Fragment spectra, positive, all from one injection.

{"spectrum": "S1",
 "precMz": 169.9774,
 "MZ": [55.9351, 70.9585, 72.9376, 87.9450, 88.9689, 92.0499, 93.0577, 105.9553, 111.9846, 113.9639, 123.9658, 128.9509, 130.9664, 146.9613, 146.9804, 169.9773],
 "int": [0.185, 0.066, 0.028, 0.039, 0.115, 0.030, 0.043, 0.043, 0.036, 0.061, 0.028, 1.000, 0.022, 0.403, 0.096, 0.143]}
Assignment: Likely inorganic or metal-containing ion. Confidence 0.80. Retention time: 5.1 min.

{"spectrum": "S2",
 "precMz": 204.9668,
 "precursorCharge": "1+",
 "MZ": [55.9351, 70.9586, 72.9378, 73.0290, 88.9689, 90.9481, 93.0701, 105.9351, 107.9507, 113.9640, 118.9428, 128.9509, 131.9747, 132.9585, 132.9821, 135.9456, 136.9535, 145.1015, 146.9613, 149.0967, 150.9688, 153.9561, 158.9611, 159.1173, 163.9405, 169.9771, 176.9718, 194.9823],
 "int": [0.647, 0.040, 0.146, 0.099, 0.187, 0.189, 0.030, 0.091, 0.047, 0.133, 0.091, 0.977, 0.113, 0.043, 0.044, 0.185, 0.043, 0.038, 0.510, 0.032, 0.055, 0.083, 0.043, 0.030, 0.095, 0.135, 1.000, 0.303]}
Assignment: Likely inorganic or metal-containing ion. Confidence 0.80. Retention time: 5.2 min.

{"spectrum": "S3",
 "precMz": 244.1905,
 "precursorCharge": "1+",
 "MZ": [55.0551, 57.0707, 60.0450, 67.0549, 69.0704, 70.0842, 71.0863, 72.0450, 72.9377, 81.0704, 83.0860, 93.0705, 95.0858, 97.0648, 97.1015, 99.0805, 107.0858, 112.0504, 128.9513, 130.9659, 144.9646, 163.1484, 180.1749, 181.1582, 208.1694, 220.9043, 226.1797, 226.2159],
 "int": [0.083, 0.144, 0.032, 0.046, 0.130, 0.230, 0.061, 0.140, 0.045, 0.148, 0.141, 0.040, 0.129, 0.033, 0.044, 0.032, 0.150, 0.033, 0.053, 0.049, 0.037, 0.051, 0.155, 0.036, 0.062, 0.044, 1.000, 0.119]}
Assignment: Neutral losses: H2O to 226.1797, CH2O2 + H2O to 180.1749. C13H26NO3+; most likely C13H25NO3 as [M+H]+. No structure assigned. Retention time: 5.3 min.

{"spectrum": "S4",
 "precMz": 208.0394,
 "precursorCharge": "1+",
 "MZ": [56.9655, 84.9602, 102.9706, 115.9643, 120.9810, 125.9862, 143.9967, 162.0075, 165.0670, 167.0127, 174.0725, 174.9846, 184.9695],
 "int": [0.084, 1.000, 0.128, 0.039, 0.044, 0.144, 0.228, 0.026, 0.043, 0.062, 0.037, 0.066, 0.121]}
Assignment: Reads as calcium adduct ion (CaC7H10N3O2+). Confidence 0.66. Retention time: 5.2 min.

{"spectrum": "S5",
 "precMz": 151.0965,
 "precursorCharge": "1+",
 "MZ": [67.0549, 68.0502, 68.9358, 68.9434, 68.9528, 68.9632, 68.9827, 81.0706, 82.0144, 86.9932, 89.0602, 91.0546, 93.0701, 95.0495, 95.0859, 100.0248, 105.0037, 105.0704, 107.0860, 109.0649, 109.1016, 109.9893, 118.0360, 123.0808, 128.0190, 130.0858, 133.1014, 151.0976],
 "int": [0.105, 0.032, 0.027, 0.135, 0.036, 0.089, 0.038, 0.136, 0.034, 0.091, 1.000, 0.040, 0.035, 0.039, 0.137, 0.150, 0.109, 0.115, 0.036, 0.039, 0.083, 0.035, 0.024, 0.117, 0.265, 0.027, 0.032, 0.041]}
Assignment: Likely Triethylene glycol, OCCOCCOCCO (C6H14O4, [M+H]+). Retention time: 5.1 min.

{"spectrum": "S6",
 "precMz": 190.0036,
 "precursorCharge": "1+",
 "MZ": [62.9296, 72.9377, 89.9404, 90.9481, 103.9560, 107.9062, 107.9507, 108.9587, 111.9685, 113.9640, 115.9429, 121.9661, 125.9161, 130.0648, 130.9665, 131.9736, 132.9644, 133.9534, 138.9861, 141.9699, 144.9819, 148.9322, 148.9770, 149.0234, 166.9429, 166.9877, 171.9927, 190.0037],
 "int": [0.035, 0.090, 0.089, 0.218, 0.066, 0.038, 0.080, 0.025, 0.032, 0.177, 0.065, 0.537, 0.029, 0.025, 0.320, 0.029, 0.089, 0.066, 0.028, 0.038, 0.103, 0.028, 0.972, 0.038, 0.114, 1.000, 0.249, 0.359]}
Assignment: Likely inorganic or metal-containing ion. Confidence 0.80. Retention time: 5.1 min.

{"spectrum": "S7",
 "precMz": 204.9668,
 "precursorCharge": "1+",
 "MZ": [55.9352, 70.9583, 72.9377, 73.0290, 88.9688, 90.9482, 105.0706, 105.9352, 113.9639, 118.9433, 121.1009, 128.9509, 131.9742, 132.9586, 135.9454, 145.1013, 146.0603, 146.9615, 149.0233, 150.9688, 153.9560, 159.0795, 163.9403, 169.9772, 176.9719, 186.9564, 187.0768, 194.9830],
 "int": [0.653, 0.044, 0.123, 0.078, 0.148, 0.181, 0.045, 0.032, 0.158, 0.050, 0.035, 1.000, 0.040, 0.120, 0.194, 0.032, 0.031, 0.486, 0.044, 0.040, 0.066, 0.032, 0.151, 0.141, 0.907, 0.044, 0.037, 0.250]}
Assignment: Likely inorganic or metal-containing ion. Confidence 0.80. Retention time: 5.0 min.

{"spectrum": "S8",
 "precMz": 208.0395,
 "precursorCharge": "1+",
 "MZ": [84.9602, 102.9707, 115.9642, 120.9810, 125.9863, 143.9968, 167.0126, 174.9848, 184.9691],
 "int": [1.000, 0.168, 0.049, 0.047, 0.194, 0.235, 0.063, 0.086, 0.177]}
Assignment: Reads as calcium adduct ion (CaC7H10N3O2+). Confidence 0.66. Retention time: 5.0 min.

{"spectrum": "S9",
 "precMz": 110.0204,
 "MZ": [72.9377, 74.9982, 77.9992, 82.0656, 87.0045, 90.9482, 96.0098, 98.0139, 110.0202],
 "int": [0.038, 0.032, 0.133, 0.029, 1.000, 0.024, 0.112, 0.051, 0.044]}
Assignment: Reads as magnesium adduct ion (MgC2H4N3O+). This scan alone may not settle the call. Confidence 0.90. Retention time: 5.1 min.

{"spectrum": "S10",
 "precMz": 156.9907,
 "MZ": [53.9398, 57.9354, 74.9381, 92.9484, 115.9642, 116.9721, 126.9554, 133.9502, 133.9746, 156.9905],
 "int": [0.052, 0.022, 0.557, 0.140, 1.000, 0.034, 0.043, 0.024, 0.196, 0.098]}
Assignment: Likely inorganic or metal-containing ion. Confidence 0.80. Retention time: 5.2 min.

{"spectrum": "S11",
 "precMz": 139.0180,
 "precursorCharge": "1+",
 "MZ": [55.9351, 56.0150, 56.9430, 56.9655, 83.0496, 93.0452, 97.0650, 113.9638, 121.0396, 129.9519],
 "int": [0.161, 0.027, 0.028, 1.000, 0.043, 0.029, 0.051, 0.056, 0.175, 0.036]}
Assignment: Reads as calcium adduct ion (CaC4H7N2O+). This scan alone may not settle the call. Confidence 0.90. Retention time: 5.2 min.

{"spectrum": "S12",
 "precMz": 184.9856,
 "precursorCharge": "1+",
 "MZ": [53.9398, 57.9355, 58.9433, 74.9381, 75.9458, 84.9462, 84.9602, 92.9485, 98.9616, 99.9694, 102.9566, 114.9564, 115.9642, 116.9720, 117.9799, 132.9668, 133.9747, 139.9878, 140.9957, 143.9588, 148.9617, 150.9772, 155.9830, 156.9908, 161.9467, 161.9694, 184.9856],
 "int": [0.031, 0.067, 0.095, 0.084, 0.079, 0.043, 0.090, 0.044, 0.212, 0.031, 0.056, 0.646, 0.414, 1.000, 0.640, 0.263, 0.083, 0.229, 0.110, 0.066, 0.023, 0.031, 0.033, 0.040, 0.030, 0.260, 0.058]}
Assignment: Likely inorganic or metal-containing ion. Confidence 0.80. Retention time: 5.1 min.

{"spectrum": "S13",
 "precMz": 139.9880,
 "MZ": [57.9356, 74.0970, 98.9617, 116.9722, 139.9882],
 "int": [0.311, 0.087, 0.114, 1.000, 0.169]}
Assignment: Likely inorganic or metal-containing ion. This scan alone may not settle the call. Confidence 0.78. Retention time: 5.1 min.

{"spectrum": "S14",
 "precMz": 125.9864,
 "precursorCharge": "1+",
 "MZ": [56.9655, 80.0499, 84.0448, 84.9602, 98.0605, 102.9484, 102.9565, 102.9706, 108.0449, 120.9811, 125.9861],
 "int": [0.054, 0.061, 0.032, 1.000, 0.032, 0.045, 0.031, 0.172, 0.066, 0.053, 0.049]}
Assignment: Reads as calcium adduct ion (CaC3H4NO2+). Confidence 0.65. Retention time: 5.1 min.

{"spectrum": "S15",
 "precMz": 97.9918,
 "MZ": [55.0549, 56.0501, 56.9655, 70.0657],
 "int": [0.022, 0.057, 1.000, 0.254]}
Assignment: Likely inorganic or metal-containing ion. Confidence 0.80. Retention time: 5.1 min.

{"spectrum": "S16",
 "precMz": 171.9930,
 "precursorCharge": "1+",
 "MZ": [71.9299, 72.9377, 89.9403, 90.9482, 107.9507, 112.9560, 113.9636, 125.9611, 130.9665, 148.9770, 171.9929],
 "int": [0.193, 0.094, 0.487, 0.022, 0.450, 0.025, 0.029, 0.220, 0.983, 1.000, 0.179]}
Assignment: Likely inorganic or metal-containing ion. Confidence 0.80. Retention time: 5.2 min.

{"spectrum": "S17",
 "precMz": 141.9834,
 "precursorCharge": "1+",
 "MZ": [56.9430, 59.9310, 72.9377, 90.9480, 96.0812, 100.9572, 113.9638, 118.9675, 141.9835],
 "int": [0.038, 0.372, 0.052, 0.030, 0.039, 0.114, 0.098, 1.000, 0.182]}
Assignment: Likely inorganic or metal-containing ion. Confidence 0.80. Retention time: 5.2 min.

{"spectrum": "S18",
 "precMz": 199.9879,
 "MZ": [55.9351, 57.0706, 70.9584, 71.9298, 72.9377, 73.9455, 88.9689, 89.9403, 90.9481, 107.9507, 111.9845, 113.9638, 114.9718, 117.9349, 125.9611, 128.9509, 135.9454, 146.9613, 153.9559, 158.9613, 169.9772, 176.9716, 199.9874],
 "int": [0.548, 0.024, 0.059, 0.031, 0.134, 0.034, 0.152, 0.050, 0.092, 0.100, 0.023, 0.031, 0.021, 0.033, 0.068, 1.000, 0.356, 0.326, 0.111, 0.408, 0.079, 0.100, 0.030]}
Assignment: Likely inorganic or metal-containing ion. Confidence 0.80. Retention time: 5.2 min.

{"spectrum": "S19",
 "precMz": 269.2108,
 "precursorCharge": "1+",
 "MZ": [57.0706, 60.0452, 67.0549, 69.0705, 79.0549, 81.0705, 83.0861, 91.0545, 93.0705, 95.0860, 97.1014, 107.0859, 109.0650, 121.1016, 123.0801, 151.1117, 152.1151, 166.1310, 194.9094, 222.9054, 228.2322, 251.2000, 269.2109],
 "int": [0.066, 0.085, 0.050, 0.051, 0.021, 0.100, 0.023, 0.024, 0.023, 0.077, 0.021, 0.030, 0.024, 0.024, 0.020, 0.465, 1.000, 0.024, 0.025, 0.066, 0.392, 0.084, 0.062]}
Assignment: Ion formula probably C16H29O3+. This scan alone may not settle the call. Much of the strong signal is not assigned to this ion. Retention time: 5.2 min.

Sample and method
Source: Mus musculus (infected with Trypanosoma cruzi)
MS platform: Q Exactive
Sample: method: polar C18, positive mode, Q Exactive; treatment: vehicle; health: acute Chagas disease; latitude and longitude as deposited: 35.19 N, 97.44 W; extract: methanol (100%); material: blood plasma
Dataset: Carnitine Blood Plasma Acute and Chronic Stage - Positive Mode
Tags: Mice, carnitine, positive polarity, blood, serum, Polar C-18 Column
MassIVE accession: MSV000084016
